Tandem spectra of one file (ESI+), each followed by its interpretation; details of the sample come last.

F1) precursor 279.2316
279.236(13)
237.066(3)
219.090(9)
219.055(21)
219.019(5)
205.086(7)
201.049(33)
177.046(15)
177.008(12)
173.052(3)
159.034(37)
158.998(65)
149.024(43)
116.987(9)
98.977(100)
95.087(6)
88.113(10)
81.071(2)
Ion formula probably C18H31O2+. This spectrum alone may not be enough to confirm it. Much of the strong signal is not assigned to this ion. Retention time: 562 s.

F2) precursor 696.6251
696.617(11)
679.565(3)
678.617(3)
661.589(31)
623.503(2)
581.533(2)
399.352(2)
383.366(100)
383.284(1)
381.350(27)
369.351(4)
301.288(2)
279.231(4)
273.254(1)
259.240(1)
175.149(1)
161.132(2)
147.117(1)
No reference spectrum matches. Formula candidates: C46H82NO3+ (85% of fragment height). If C46H82NO3+: fragment formulas: 661.589 C46H77O2+, 383.366 C28H47+, 381.350 C28H45+, 369.351 C27H45+. Neutral losses: H2O + NH3 to 661.589. Retention time: 570 s.

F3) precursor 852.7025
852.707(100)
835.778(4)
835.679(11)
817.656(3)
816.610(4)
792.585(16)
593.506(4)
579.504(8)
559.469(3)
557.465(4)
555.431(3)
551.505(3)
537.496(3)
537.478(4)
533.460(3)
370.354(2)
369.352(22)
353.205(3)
Ion formula probably C54H94NO6+. Retention time: 573 s.
Fragment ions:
  852.707: C54H94NO6+ precursor
  835.679: C54H91O6+
  593.506: C36H67NO5+•
  579.504: C39H65NO2+•
  559.469: C36H63O4+
  555.431: C35H57NO4+•
  551.505: C35H67O4+
  533.460: C34H61O4+
  369.352: C27H45+

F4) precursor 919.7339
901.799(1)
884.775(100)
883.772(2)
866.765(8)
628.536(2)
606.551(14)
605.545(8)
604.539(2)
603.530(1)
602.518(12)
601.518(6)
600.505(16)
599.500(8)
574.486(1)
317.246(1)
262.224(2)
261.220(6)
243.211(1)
The ion is C57H100NaO7+. This ion alone may not settle the call. Much of the strong signal is not assigned to this ion. Retention time: 576 s.

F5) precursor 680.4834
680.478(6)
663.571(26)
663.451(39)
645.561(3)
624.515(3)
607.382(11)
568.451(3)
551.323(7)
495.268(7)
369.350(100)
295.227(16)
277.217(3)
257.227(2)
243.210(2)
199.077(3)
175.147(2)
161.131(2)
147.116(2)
[M+NH4]+ of C42H63O4P; a weak lead is Tris(2,4-di-tert-butylphenyl)phosphate, CC(C)(C)c1ccc(OP(=O)(Oc2ccc(C(C)(C)C)cc2C(C)(C)C)Oc2ccc(C(C)(C)C)cc2C(C)(C)C)c(C(C)(C)C)c1 or something close to it. Retention time: 582 s.
Fragment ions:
  680.478: C42H67NO4P+ precursor
  663.451: C42H64O4P+
  495.268: C30H40O4P+
  369.350: C27H45+
Chance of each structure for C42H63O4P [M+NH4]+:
  40% Tris(2,4-di-tert-butylphenyl)phosphate, CC(C)(C)c1ccc(OP(=O)(Oc2ccc(C(C)(C)C)cc2C(C)(C)C)Oc2ccc(C(C)(C)C)cc2C(C)(C)C)c(C(C)(C)C)c1
  4% tris(3,5-ditert-butylphenyl) phosphate, CC(C)(C)c1cc(OP(=O)(Oc2cc(C(C)(C)C)cc(C(C)(C)C)c2)Oc2cc(C(C)(C)C)cc(C(C)(C)C)c2)cc(C(C)(C)C)c1
  56% none of these

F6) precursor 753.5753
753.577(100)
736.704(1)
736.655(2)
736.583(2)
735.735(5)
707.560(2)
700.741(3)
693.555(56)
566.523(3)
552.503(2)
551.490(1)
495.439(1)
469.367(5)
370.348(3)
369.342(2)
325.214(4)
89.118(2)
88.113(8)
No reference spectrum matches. Formula: undetermined. Neutral losses: C2H4O2 to 693.555. Low-mass fragments fit 88.113 C5H14N+. Retention time: 588 s.

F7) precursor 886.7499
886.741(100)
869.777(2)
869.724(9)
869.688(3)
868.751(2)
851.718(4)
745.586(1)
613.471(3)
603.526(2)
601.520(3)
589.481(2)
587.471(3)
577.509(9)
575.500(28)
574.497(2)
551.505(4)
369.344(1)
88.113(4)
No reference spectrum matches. Formula: undetermined. Neutral losses: NH3 to 869.724, H2O + NH3 to 851.718. Low-mass fragments fit 88.113 C5H14N+. Retention time: 591 s.

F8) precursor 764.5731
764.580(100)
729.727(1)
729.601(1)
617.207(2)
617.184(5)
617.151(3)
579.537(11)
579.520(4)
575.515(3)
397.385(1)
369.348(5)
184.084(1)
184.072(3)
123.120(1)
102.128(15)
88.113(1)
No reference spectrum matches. Formula: undetermined. Low-mass fragments fit 102.128 C6H16N+, 88.113 C5H14N+. Retention time: 600 s.

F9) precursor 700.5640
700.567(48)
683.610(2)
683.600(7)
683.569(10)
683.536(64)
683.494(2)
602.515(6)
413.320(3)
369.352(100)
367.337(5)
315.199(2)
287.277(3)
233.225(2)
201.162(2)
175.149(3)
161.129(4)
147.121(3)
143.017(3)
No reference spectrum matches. Formula candidates: C39H78N3O5S+ (74% of fragment height). Retention time: 603 s.

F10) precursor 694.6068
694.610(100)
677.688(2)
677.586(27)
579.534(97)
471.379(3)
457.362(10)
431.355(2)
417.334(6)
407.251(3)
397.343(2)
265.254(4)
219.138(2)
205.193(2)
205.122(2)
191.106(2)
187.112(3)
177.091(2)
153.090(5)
Ion formula probably C46H80NO3+. This spectrum alone may not be enough to confirm it. Retention time: 610 s.

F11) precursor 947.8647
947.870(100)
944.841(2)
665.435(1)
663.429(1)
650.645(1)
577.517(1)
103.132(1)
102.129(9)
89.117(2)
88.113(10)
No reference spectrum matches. Formula: undetermined. Low-mass fragments fit 102.129 C6H16N+, 88.113 C5H14N+. Retention time: 629 s.

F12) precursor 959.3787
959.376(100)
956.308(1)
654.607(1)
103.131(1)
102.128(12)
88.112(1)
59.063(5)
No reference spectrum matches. Formula: undetermined. Low-mass fragments fit 102.128 C6H16N+, 88.112 C5H14N+. Retention time: 630 s.

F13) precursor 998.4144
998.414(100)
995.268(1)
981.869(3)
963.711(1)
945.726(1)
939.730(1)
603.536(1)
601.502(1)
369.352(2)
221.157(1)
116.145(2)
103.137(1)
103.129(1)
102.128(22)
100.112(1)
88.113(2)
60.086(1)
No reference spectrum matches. Formula: undetermined. Low-mass fragments fit 116.145 C7H18N+, 102.128 C6H16N+, 88.113 C5H14N+. Retention time: 630 s.

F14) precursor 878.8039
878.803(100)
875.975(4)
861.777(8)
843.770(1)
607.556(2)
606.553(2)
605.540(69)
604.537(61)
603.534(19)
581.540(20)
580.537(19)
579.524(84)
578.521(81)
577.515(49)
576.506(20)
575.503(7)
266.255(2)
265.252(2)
Ion formula probably C55H106NO6+. What was isolated is the M+2 isotope of that ion. Retention time: 639 s.

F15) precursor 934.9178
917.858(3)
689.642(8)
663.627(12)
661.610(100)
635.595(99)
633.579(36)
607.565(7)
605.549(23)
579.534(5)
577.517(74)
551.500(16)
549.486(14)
Ion formula probably C60H120NO5+. Retention time: 681 s.

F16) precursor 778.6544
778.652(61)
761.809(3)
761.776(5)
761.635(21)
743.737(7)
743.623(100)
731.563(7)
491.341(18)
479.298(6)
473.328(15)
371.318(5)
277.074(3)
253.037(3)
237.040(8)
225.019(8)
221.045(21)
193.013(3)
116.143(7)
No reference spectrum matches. Formula: undetermined. Neutral losses: H2O + NH3 to 743.623. Low-mass fragments fit 116.143 C7H18N+. Retention time: 685 s.

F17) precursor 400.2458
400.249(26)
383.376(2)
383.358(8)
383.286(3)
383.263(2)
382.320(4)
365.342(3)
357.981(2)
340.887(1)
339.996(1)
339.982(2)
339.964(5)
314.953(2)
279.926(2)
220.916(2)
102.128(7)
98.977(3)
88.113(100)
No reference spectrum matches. Formula: undetermined. Low-mass fragments fit 102.128 C6H16N+, 88.113 C5H14N+. Retention time: 694 s.

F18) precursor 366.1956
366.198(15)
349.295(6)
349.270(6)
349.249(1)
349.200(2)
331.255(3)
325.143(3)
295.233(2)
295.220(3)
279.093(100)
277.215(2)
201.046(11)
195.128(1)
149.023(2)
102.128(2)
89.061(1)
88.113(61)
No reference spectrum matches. Formula candidates: C25H24N3+ (54% of fragment height). Low-mass fragments fit 88.113 C5H14N+. Retention time: 695 s.

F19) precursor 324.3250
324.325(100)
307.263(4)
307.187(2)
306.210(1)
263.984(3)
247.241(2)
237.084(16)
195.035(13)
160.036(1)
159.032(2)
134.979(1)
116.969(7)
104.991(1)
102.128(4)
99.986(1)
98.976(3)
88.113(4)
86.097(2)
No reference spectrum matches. Formula: undetermined. Low-mass fragments fit 102.128 C6H16N+, 88.113 C5H14N+, 86.097 C5H12N+. Retention time: 714 s.

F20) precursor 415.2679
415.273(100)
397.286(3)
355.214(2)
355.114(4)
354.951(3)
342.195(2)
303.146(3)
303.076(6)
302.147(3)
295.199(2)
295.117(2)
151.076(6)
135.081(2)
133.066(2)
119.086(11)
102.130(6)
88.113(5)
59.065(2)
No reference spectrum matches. Formula: undetermined. Low-mass fragments fit 135.081 C9H11O+, 119.086 C9H11+, 88.113 C5H14N+. Retention time: 715 s.

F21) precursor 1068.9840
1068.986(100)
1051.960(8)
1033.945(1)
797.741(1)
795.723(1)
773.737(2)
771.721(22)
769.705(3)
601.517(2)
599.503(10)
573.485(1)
C69H130NO6+; most likely C69H126O6 as [M+NH4]+. No structure assigned. Class: Glycerolipids. Retention time: 726 s.
Fragment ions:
  1068.986: C69H130NO6+ precursor
  1051.960: C69H127O6+
  795.723: C53H95O4+
  773.737: C51H97O4+
  771.721: C51H95O4+
  769.705: C51H93O4+
  601.517: C39H69O4+
  599.503: C39H67O4+

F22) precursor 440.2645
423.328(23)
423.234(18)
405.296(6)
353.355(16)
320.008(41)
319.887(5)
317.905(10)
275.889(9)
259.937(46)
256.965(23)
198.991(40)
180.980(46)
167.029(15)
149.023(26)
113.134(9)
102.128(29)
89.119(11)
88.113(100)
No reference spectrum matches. Formula: undetermined. Low-mass fragments fit 113.134 C8H17+, 102.128 C6H16N+, 88.113 C5H14N+. Retention time: 800 s.

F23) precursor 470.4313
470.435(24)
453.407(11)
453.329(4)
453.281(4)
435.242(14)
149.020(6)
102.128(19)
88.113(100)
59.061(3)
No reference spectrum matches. Formula candidates: C27H56N3O3+ (66% of fragment height); C32H56NO+ (60% of fragment height). The first would be C27H55N3O3 as [M+H]+. If C27H56N3O3+: fragment formulas: 453.407 C27H53N2O3+, 102.128 C6H16N+, 88.113 C5H14N+. Neutral losses: NH3 to 453.407. Retention time: 845 s.

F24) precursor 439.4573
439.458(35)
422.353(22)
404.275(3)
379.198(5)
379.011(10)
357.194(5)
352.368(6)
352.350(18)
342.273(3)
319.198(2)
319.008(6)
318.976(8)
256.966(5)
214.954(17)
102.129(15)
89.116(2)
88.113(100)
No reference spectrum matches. Formula: undetermined. Low-mass fragments fit 102.129 C6H16N+, 88.113 C5H14N+. Retention time: 849 s.

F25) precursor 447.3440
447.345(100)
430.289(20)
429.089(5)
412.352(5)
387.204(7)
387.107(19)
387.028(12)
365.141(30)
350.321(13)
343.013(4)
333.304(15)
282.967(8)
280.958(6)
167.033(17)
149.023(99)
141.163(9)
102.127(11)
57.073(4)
Ion formula probably C28H47O4+. Class: Benzene and substituted derivatives. Retention time: 922 s.
Fragment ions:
  447.345: C28H47O4+ precursor
  167.033: C8H7O4+
  149.023: C8H5O3+

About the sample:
Organism: Rattus norvegicus
Study design: Plasma metabolomics of high and low capacity running rats fed ad libitum or calorie restricted (40%) for one year. Animals were sampled fed or fasted. The aim is to link caloric restriction effects to intrinsic oxidative capacity.
Genotype: low capacity runner
Time: 52 weeks of diet
Method: reversed phase LC-QTOF
Material: plasma
Treatment: caloric restriction 40%
Feeding state: Fed
Data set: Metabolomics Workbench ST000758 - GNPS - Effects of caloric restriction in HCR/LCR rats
